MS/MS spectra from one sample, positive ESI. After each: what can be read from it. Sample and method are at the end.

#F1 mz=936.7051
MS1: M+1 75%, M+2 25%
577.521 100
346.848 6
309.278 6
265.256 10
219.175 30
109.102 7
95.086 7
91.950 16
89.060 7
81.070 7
Low-mass fragments fit 109.102 C8H13+, 95.086 C7H11+, 89.060 C4H9O2+, 81.070 C6H9+. Formula: undetermined. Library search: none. RT = 14.4 min Energy setting: 27.5.

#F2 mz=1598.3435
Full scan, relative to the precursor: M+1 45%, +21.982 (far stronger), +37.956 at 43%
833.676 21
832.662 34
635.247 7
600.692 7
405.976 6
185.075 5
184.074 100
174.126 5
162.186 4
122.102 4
A weak lead: SM 41:2;O2, C46H91N2O6P, [2M+H]+. Another ion of the same compound would help confirm this. RT = 15.2 min Energy setting: 27.5.
Peak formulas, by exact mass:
- 184.074: C5H15NO4P+

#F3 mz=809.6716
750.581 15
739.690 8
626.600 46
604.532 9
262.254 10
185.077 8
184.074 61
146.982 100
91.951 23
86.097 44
Low-mass fragments fit 86.097 C5H12N+. Formula: undetermined. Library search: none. The spectrum may be mixed. RT = 13.6 min Energy setting: 27.5.

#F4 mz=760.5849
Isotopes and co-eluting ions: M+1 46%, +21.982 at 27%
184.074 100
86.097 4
Best ion formula, uncertain: C42H83NO8P+. Class: Glycerophospholipids. RT = 14.4 min Energy setting: 27.5.
Peak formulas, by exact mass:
- 184.074: C5H15NO4P+

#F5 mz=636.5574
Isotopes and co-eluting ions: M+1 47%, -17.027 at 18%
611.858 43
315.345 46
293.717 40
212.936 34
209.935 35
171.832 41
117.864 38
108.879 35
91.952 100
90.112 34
Likely inorganic or metal-containing ion. RT = 13.9 min Energy setting: 27.5.

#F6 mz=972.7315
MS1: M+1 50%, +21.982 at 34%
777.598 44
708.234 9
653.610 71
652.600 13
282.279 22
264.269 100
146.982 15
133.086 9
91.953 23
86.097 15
Probably Hex2Cer 42:2;O2, C54H101NO13, as [M+H]+. RT = 14.7 min Energy setting: 27.5.
Peak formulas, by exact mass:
- 86.097: C5H12N+
- 264.269: C18H34N+
- 282.279: C18H36NO+
- 653.610: C41H81O5+

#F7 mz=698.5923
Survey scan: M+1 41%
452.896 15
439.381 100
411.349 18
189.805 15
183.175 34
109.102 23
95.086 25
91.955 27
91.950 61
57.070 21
Best ion formula, uncertain: C41H80NO7+. RT = 14.4 min Energy setting: 27.5.
Peak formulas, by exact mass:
- 57.070: C4H9+
- 95.086: C7H11+
- 109.102: C8H13+
- 183.175: C12H23O+
- 411.349: C25H47O4+
- 439.381: C27H51O4+

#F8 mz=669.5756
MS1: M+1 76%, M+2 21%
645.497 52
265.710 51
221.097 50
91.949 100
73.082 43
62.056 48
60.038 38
Best ion formula, uncertain: C39H77N2O6+. Another ion of the same compound would help confirm this. Much of the strong signal is not assigned to this ion. RT = 14.7 min Energy setting: 27.5.

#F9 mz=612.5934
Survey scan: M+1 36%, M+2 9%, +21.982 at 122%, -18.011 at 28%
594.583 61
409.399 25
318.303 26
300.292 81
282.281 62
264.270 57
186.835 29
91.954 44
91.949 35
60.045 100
Best ion formula, uncertain: C38H78NO4+. The call may need more than this one scan. RT = 14.0 min Energy setting: 27.5.
Peak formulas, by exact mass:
- 60.045: C2H6NO+
- 264.270: C18H34N+
- 282.281: C18H36NO+
- 300.292: C18H38NO2+
- 318.303: C18H40NO3+
- 594.583: C38H76NO3+ (loss of H2O)

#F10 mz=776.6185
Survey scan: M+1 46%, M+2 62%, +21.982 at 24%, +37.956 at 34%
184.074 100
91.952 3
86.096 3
Likely formula C43H86NO8P ([M+H]+, ion C43H87NO8P+). This scan alone may not settle the call. RT = 13.5 min Energy setting: 27.5.
Peak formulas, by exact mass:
- 184.074: C5H15NO4P+

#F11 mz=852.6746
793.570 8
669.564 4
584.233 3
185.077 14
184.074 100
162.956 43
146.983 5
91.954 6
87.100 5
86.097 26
A weak lead: PC O-42:5, C50H92NO7P, [M+H]+. What was isolated is the M+2 isotope of that ion. The spectrum may be mixed. RT = 14.8 min Energy setting: 27.5.

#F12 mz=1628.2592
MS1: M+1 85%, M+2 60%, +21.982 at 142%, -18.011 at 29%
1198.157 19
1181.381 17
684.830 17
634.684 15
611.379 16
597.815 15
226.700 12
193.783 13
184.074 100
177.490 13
Probably PC 38:2, C46H88NO8P, as [2M+H]+. Another ion of the same compound would help confirm this. RT = 13.8 min Energy setting: 27.5.
Peak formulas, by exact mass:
- 184.074: C5H15NO4P+

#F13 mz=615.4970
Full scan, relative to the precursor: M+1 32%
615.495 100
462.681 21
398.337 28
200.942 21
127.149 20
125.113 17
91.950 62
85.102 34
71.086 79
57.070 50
Low-mass fragments fit 127.149 C9H19+, 85.102 C6H13+, 71.086 C5H11+, 57.070 C4H9+. Formula: undetermined. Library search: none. RT = 13.6 min Energy setting: 27.5.

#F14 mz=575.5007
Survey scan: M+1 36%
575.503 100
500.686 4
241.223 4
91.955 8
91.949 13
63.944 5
Likely inorganic or metal-containing ion. RT = 14.6 min Energy setting: 27.5.

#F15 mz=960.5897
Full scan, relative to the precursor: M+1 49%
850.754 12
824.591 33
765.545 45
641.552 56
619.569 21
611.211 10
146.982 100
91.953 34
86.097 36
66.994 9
Low-mass fragments fit 86.097 C5H12N+. Formula: undetermined. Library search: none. RT = 14.1 min Energy setting: 27.5.

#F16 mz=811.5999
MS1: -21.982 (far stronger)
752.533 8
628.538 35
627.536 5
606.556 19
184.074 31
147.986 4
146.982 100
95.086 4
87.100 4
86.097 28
Best ion formula, uncertain: C44H86NNaO8P+. What was isolated is the M+1 isotope of that ion. RT = 12.7 min Energy setting: 27.5.

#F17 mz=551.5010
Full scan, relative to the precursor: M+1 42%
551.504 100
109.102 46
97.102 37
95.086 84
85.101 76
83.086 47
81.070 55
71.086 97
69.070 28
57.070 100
Best ion formula, uncertain: C35H67O4+. RT = 14.6 min Energy setting: 27.5.
Peak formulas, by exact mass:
- 57.070: C4H9+
- 69.070: C5H9+
- 71.086: C5H11+
- 81.070: C6H9+
- 83.086: C6H11+
- 85.101: C6H13+
- 95.086: C7H11+
- 97.102: C7H13+
- 109.102: C8H13+
- 551.504: C35H67O4+ (precursor)

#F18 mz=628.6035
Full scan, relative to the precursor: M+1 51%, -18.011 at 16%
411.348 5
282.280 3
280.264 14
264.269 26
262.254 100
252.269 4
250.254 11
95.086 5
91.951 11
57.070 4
A weak lead: Cer 42:3;O2, C42H79NO3, [M+H-H2O]+. RT = 15.3 min Energy setting: 27.5.
Peak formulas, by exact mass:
- 95.086: C7H11+
- 250.254: C17H32N+
- 262.254: C18H32N+
- 264.269: C18H34N+
- 280.264: C18H34NO+

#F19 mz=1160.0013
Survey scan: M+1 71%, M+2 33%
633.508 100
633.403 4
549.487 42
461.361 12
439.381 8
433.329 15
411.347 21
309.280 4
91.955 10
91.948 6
Ion formula C70H136NaO10+; adduct and structure open. Another ion of the same compound would help confirm this. Much of the strong signal is not assigned to this ion. RT = 14.7 min Energy setting: 27.5.

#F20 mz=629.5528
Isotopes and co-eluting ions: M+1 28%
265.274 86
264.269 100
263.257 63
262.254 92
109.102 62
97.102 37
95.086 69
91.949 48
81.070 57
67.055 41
Best ion formula, uncertain: C41H73O4+. This scan alone may not settle the call. RT = 15.1 min Energy setting: 27.5.
Peak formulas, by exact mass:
- 67.055: C5H7+
- 81.070: C6H9+
- 95.086: C7H11+
- 97.102: C7H13+
- 109.102: C8H13+

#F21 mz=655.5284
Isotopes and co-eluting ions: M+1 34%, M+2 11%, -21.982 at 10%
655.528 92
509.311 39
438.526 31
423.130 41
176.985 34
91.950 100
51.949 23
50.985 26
Likely inorganic or metal-containing ion. RT = 14.3 min Energy setting: 27.5.

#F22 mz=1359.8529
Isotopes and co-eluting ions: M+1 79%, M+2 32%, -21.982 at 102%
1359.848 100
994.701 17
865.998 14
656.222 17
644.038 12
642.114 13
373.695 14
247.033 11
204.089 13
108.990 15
Best ion formula, uncertain: C68H124N2NaO23+. Another ion of the same compound would help confirm this. RT = 13.5 min Energy setting: 27.5.

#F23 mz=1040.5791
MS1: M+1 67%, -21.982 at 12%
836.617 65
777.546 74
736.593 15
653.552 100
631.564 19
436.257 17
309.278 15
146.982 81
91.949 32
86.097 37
Low-mass fragments fit 86.097 C5H12N+. Formula: undetermined. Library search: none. RT = 13.6 min Energy setting: 27.5.

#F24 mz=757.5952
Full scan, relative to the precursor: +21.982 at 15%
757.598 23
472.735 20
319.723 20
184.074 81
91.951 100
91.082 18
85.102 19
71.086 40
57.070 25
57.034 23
Ion formula C43H83NO7P+; adduct and structure open. What was isolated is the M+1 isotope of that ion. RT = 13.8 min Energy setting: 27.5.

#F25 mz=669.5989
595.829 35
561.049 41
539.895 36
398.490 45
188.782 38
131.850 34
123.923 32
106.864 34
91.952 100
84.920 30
Likely inorganic or metal-containing ion. The spectrum may be mixed. RT = 15.3 min Energy setting: 27.5.

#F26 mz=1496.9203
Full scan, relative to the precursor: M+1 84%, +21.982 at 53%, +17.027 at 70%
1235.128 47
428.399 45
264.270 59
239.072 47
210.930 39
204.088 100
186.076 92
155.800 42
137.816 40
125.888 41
Best ion formula, uncertain: C74H134N3O27+. RT = 13.6 min Energy setting: 27.5.
Peak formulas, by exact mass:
- 186.076: C8H12NO4+
- 204.088: C8H14NO5+
- 239.072: C15H11O3+
- 264.270: C18H34N+

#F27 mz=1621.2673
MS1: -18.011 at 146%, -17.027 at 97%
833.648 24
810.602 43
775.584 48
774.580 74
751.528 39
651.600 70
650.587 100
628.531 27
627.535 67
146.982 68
Best ion formula, uncertain: C90H180N3O16P2+. Another ion of the same compound would help confirm this. Much of the strong signal is not assigned to this ion. RT = 13.0 min Energy setting: 27.5.

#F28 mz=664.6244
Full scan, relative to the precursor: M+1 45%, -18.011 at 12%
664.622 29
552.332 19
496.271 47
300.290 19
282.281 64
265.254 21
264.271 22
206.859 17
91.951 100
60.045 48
Best ion formula, uncertain: C42H82NO4+. RT = 13.9 min Energy setting: 27.5.

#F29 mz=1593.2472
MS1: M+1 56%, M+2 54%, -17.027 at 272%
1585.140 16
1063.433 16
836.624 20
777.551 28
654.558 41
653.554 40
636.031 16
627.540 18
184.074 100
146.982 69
Best ion formula, uncertain: C88H176N3O16P2+. Another ion of the same compound would help confirm this. Much of the strong signal is not assigned to this ion. RT = 13.3 min Energy setting: 27.5.

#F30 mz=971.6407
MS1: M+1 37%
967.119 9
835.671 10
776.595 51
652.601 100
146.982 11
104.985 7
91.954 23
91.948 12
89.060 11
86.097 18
Low-mass fragments fit 89.060 C4H9O2+, 86.097 C5H12N+. Formula: undetermined. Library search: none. RT = 14.8 min Energy setting: 27.5.

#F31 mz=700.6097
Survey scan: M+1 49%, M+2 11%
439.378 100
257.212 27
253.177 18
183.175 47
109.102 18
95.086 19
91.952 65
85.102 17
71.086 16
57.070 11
Likely formula C41H78O7 ([M+NH4]+, ion C41H82NO7+). Class: Glycerolipids. RT = 14.3 min Energy setting: 27.5.
Chance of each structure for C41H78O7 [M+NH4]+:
- [2,2-bis(dodecanoyloxymethyl)-3-hydroxypropyl] dodecanoate, CCCCCCCCCCCC(=O)OCC(CO)(COC(=O)CCCCCCCCCCC)COC(=O)CCCCCCCCCCC, p=7%
- none of these, p=93%
Peak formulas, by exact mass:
- 57.070: C4H9+
- 71.086: C5H11+
- 85.102: C6H13+
- 95.086: C7H11+
- 109.102: C8H13+
- 183.175: C12H23O+
- 257.212: C15H29O3+
- 439.378: C27H51O4+

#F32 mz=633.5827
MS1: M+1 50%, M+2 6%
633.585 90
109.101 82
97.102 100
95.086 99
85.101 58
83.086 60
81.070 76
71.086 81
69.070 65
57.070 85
Best ion formula, uncertain: C41H77O4+. Class: Glycerolipids. RT = 13.4 min Energy setting: 27.5.
Peak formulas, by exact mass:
- 57.070: C4H9+
- 69.070: C5H9+
- 71.086: C5H11+
- 81.070: C6H9+
- 83.086: C6H11+
- 85.101: C6H13+
- 95.086: C7H11+
- 97.102: C7H13+
- 109.101: C8H13+
- 633.585: C41H77O4+ (precursor)

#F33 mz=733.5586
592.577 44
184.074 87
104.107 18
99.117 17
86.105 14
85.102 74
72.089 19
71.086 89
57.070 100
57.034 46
Low-mass fragments fit 104.107 C5H14NO+, 99.117 C7H15+, 85.102 C6H13+, 71.086 C5H11+, 57.070 C4H9+, 57.034 C3H5O+. Formula: undetermined. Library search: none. The spectrum may be mixed. RT = 14.8 min Energy setting: 27.5.

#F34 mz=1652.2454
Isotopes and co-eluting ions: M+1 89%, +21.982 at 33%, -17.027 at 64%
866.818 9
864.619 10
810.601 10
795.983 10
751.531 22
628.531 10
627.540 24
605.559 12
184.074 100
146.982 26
Best ion formula, uncertain: C94H177N2O16P2+. RT = 13.1 min Energy setting: 27.5.
Peak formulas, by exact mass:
- 184.074: C5H15NO4P+

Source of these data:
Sample origin: Mus musculus
Instrument: Thermo Q Exactive Orbitrap
Material: blood plasma
Treatment: vehicle
Medium: linoleic acid-enriched diet
Run details: sample source: Plasma; diet: LA
Dataset: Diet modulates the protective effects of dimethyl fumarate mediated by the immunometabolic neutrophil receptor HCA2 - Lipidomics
